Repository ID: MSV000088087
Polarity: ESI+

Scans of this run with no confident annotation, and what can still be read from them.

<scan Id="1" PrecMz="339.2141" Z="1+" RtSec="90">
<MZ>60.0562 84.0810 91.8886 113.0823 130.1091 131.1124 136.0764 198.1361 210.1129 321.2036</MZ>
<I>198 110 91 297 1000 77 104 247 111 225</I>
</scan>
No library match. Formula candidates: C15H27N6O3+ (70% of fragment height). The first would be C15H26N6O3 as [M+H]+. Assuming C15H27N6O3+: peaks explained: 321.2036 C15H25N6O2+, 210.1129 C11H16NO3+, 198.1361 C8H16N5O+, 136.0764 C8H10NO+, 113.0823 C4H9N4+, 84.0810 C5H10N+. Mass differences fit H2O to 321.2036.

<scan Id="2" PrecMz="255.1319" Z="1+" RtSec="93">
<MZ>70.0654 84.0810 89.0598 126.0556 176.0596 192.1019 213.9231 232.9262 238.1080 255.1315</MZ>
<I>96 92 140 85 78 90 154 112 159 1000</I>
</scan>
Composition C10H20N2NaO4+; not identified further. This ion alone may not settle the call.

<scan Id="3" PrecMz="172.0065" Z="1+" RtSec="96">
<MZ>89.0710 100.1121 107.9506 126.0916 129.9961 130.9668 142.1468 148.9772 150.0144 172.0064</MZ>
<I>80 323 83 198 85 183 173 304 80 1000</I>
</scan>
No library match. No confident formula. Mass differences fit C2H2O to 129.9961.

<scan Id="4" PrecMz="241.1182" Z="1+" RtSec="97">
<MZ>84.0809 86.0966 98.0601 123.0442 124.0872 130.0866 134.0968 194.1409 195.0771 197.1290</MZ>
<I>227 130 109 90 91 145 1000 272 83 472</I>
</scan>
Ion C11H17N2O4+, likely [M+H]+ of C11H16N2O4; structure open. Likely class: Carboxylic acids and derivatives. Confidence 0.86.
Chance of each structure for C11H16N2O4 [M+H]+: NC(CCCCn1cccc1C(=O)O)C(=O)O (in silico) 0.12 | something else 0.88

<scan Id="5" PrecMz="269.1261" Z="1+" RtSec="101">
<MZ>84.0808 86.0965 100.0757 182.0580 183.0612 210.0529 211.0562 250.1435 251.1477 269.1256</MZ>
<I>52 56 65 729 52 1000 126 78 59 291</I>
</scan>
Likely Hypaphorine, C[N+](C)(C)C(Cc1c[nH]c2ccccc12)C(=O)O (C14H18N2O2, [M+Na]+). Confidence 0.79.
Chance of each structure: Hypaphorine, C[N+](C)(C)C(Cc1c[nH]c2ccccc12)C(=O)O as [M+Na]+ 0.79 | 3-(1H-indol-3-yl)-2-(propylamino)propanoic acid, CCCNC(Cc1c[nH]c2ccccc12)C(=O)O as [M+Na]+ 0.07 | something else 0.14

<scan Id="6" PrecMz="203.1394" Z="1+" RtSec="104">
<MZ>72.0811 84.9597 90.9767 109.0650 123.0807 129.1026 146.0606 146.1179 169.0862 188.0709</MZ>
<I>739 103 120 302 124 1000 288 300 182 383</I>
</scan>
Best ion formula, uncertain: C9H19N2O3+. Confidence 0.71.

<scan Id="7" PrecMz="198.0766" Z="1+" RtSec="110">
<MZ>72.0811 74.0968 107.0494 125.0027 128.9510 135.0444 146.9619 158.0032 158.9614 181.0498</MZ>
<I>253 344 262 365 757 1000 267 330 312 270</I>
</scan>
Fragments: 181.0498 C9H9O4+, 135.0444 C8H7O2+, 107.0494 C7H7O+. Best ion formula, uncertain: C9H12NO4+.

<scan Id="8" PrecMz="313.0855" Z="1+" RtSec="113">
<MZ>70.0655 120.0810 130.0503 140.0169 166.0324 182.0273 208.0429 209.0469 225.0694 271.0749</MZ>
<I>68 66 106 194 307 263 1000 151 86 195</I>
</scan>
Fragments: 208.0429 C10H10NO2S+, 166.0324 C8H8NOS+. Likely Acetaminophen mercapturate, CC(=O)Nc1ccc(O)c(SCC(NC(C)=O)C(=O)O)c1 (C13H16N2O5S, [M+H]+). Likely class: Carboxylic acids and derivatives. Confidence 0.73.
Chance of each structure for C13H16N2O5S [M+H]+: Acetaminophen mercapturate, CC(=O)Nc1ccc(O)c(SCC(NC(C)=O)C(=O)O)c1 0.73 | something else 0.27

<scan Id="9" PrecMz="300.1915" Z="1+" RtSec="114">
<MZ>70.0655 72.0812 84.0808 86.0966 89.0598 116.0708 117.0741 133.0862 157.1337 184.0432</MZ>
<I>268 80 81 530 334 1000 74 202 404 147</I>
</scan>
[M+H]+ of C14H25N3O4; a weak lead is Ala-Ile-Pro, CCC(C)C(NC(=O)C(C)N)C(=O)N1CCCC1C(=O)O or something close to it. Likely class: Carboxylic acids and derivatives. Confidence 0.52.
Chance of each structure for C14H25N3O4 [M+H]+: Ala-Ile-Pro, CCC(C)C(NC(=O)C(C)N)C(=O)N1CCCC1C(=O)O 0.40 | Ala-Leu-Pro, CC(C)CC(NC(=O)C(C)N)C(=O)N1CCCC1C(=O)O 0.04 | Leu-Ala-Pro, CC(C)CC(N)C(=O)NC(C)C(=O)N1CCCC1C(=O)O 0.03 | something else 0.53

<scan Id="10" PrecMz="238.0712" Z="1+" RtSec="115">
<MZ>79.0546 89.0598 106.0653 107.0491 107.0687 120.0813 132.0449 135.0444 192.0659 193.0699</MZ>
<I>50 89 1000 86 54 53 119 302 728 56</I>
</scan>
Peaks explained: 192.0659 C10H10NO3+, 135.0444 C8H7O2+, 132.0449 C8H6NO+, 106.0653 C7H8N+. Likely 3-[[carboxy(phenyl)methyl]amino]-3-oxopropanoic acid, O=C(O)CC(=O)NC(C(=O)O)c1ccccc1 (C11H11NO5, [M+H]+). Likely class: Carboxylic acids and derivatives. Confidence 0.71.
Chance of each structure for C11H11NO5 [M+H]+: 3-[[carboxy(phenyl)methyl]amino]-3-oxopropanoic acid, O=C(O)CC(=O)NC(C(=O)O)c1ccccc1 0.71 | something else 0.29

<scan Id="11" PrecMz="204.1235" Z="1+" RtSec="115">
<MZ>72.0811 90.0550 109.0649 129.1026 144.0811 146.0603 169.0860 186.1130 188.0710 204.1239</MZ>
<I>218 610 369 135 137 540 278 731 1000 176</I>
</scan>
Fragment formulas: 186.1130 C9H16NO3+, 109.0649 C7H9O+, 90.0550 C3H8NO2+. Composition C9H18NO4+; not identified further. Confidence 0.96.

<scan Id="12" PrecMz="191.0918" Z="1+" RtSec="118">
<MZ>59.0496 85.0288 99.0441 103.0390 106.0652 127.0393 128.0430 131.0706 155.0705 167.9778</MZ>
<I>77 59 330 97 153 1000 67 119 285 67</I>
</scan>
Fragments: 127.0393 C6H7O3+, 99.0441 C5H7O2+. [M+H]+ of C8H14O5; best candidate, uncertain: 5-ethoxy-3-hydroxy-3-methyl-5-oxopentanoic acid, CCOC(=O)CC(C)(O)CC(=O)O. Confidence 0.53.
Chance of each structure for C8H14O5 [M+H]+: 5-ethoxy-3-hydroxy-3-methyl-5-oxopentanoic acid, CCOC(=O)CC(C)(O)CC(=O)O 0.53 | ethyl 4,4,5-trihydroxy-2-methylidenepentanoate, C=C(CC(O)(O)CO)C(=O)OCC 0.04 | something else 0.43

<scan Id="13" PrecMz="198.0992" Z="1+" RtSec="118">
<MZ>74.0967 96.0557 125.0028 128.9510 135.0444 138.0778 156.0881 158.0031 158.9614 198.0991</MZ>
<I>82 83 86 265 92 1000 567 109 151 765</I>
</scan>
Fragments: 156.0881 C5H10N5O+, 138.0778 C5H8N5+, 96.0557 C4H6N3+, 74.0967 C4H12N+. Ion C7H12N5O2+, likely [M+H]+ of C7H11N5O2; structure open. Confidence 0.73.
Chance of each structure for C7H11N5O2 [M+H]+: 2-(4,6-diamino-1,3,5-triazin-2-yl)ethyl acetate, CC(=O)OCCc1nc(N)nc(N)n1 0.14 | something else 0.86

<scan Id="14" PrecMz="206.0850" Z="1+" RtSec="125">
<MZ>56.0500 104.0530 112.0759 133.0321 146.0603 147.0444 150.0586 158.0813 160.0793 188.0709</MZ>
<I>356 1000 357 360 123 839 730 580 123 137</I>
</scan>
Likely N-propanoyl-methionine, CCC(=O)NC(CCSC)C(=O)O (C8H15NO3S, [M+H]+). Likely class: Carboxylic acids and derivatives. Confidence 0.73.
Chance of each structure for C8H15NO3S [M+H]+: N-propanoyl-methionine, CCC(=O)NC(CCSC)C(=O)O 0.73 | something else 0.27

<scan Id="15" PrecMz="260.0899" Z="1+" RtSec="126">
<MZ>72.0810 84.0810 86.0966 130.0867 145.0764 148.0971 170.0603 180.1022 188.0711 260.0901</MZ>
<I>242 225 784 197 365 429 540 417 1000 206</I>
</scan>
[M+Na]+ of C12H15NO4; best candidate, uncertain: 3-(4-hydroxyphenyl)-2-(propanoylamino)propanoic acid, CCC(=O)NC(Cc1ccc(O)cc1)C(=O)O. This ion alone may not settle the call. Confidence 0.52.

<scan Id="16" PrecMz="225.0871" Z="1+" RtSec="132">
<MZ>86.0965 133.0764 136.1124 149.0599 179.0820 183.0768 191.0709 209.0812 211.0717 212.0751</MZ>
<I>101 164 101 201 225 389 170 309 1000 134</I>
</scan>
Assigned ions: 211.0717 C9H11N2O4+, 183.0768 C8H11N2O3+. Ion C10H13N2O4+, likely [M+H]+ of C10H12N2O4; structure open. Confidence 0.82.

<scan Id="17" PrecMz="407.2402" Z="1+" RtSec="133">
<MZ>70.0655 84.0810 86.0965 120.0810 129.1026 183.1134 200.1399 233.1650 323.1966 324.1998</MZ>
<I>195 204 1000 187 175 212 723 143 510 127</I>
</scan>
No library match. Formula candidates: C19H31N6O4+ (96% of fragment height). Small ions: 129.1026 C6H13N2O+, 120.0810 C8H10N+, 86.0965 C5H12N+, 84.0810 C5H10N+, 70.0655 C4H8N+. Commonly read as 120.0810 (phenylalanine immonium), 86.0965 (leucine or isoleucine immonium), 84.0810 (lysine or pipecolate immonium), though other structures fit.

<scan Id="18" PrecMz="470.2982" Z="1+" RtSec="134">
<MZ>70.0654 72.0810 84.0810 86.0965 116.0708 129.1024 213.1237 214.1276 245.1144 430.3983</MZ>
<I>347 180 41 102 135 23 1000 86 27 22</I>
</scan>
Best ion formula, uncertain: C22H40N5O6+. This ion alone may not settle the call. Confidence 0.62.

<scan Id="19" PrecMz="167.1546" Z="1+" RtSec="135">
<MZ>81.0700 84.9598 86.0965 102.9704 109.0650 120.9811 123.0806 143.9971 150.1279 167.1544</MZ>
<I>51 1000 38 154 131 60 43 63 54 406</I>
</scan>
Composition C10H19N2+; not identified further. This scan alone may not settle the call. Much of the strong signal is not assigned to this ion.

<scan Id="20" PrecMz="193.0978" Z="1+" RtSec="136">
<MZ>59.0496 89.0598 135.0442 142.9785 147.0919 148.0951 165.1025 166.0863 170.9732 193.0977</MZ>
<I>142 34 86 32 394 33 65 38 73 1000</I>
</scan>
Ion C10H13N2O2+, likely [M+H]+ of C10H12N2O2; structure open. Confidence 0.82.

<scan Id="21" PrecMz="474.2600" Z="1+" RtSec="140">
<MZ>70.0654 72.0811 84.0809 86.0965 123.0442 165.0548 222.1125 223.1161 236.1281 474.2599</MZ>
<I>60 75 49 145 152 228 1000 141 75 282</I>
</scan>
Likely Di-dihydrocaffeoyl spermidine, O=C(CCc1ccc(O)c(O)c1)NCCCCNCCCNC(=O)CCc1ccc(O)c(O)c1 (C25H35N3O6, [M+H]+). Likely class: Phenols. Confidence 0.80.
Chance of each structure for C25H35N3O6 [M+H]+: Di-dihydrocaffeoyl spermidine, O=C(CCc1ccc(O)c(O)c1)NCCCCNCCCNC(=O)CCc1ccc(O)c(O)c1 0.80 | NCCCCN(CCCNC(=O)CCc1ccc(O)c(O)c1)C(=O)CCc1ccc(O)c(O)c1 0.06 | NCCCNCCCCN(C(=O)CCc1ccc(O)c(O)c1)C(=O)CCc1ccc(O)c(O)c1 0.03 | NCCCN(CCCCNC(=O)CCc1ccc(O)c(O)c1)C(=O)CCc1ccc(O)c(O)c1 0.03 | something else 0.08

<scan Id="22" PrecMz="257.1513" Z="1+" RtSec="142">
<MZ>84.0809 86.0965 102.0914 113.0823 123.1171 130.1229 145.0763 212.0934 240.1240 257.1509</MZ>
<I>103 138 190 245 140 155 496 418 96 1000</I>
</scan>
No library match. Formula candidates: C13H17N6+ (70% of fragment height). Mass differences fit NH3 to 240.1240, C2H7N to 212.0934. Small ions: 130.1229 C7H16NO+, 123.1171 C9H15+, 113.0823 C4H9N4+, 102.0914 C5H12NO+, 86.0965 C5H12N+. Commonly read as 86.0965 (leucine or isoleucine immonium), though other structures fit.

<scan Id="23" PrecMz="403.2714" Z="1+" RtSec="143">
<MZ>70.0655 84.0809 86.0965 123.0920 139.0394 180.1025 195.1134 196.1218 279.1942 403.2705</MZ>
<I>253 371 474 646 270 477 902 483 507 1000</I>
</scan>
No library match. No confident formula. Small ions: 139.0394 C7H7O3+, 123.0920 C7H11N2+, 86.0965 C5H12N+, 84.0809 C5H10N+, 70.0655 C4H8N+. Commonly read as 86.0965 (leucine or isoleucine immonium), 84.0809 (lysine or pipecolate immonium), 70.0655 (proline immonium), though other structures fit.

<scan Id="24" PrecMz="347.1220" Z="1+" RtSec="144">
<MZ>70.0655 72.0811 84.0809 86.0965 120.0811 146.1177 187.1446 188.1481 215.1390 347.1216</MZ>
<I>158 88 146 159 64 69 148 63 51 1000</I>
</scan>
Likely Quinoxalinedione + 2Methyl +, Cc1cc2[nH]c(=O)c(=O)n(CC(O)C(O)C(O)CO)c2cc1C (C15H20N2O6, [M+Na]+). Likely class: Diazanaphthalenes. This ion alone may not settle the call. Confidence 0.78.

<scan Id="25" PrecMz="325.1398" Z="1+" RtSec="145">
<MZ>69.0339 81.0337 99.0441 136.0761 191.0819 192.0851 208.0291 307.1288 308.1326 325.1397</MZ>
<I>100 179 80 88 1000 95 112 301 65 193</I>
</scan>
Likely Quinoxalinedione + 2Methyl +, Cc1cc2[nH]c(=O)c(=O)n(CC(O)C(O)C(O)CO)c2cc1C (C15H20N2O6, [M+H]+). Likely class: Diazanaphthalenes. Confidence 0.81.
Chance of each structure for C15H20N2O6 [M+H]+: Quinoxalinedione + 2Methyl +, Cc1cc2[nH]c(=O)c(=O)n(CC(O)C(O)C(O)CO)c2cc1C 0.81 | something else 0.19

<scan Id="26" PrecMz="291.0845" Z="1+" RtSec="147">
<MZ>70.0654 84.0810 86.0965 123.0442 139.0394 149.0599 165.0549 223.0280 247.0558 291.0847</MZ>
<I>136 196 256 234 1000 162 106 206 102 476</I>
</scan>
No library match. No confident formula. Small ions: 139.0394 C7H7O3+, 123.0442 C7H7O2+, 86.0965 C5H12N+, 84.0810 C5H10N+, 70.0654 C4H8N+. Commonly read as 86.0965 (leucine or isoleucine immonium), 84.0810 (lysine or pipecolate immonium), though other structures fit.

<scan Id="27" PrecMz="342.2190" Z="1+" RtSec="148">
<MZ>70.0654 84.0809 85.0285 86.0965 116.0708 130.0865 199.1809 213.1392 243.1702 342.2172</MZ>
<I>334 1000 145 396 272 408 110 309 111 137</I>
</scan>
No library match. No confident formula. Small ions: 130.0865 C6H12NO2+, 116.0708 C5H10NO2+, 86.0965 C5H12N+, 84.0809 C5H10N+, 70.0654 C4H8N+. Commonly read as 86.0965 (leucine or isoleucine immonium), 84.0809 (lysine or pipecolate immonium), 70.0654 (proline immonium), though other structures fit.

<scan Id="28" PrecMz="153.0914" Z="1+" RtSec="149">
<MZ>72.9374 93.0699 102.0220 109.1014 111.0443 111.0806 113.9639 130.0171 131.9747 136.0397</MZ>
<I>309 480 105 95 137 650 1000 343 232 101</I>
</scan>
Composition C9H13O2+; not identified further. This scan alone may not settle the call. Much of the strong signal is not assigned to this ion.

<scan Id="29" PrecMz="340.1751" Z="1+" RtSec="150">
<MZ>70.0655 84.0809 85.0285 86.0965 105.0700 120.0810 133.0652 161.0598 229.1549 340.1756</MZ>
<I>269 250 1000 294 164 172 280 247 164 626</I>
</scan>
Tentatively the lipid CAR 10:4;O2 (C17H25NO6, [M+H]+). Confidence 0.53.

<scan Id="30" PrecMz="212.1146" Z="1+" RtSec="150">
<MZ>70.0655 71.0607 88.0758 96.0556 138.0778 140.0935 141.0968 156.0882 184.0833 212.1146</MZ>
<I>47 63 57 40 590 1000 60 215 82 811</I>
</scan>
Fragment formulas: 184.0833 C6H10N5O2+, 156.0882 C5H10N5O+, 140.0935 C5H10N5+, 138.0778 C5H8N5+. Ion C8H14N5O2+, likely [M+H]+ of C8H13N5O2; structure open. Confidence 0.76.
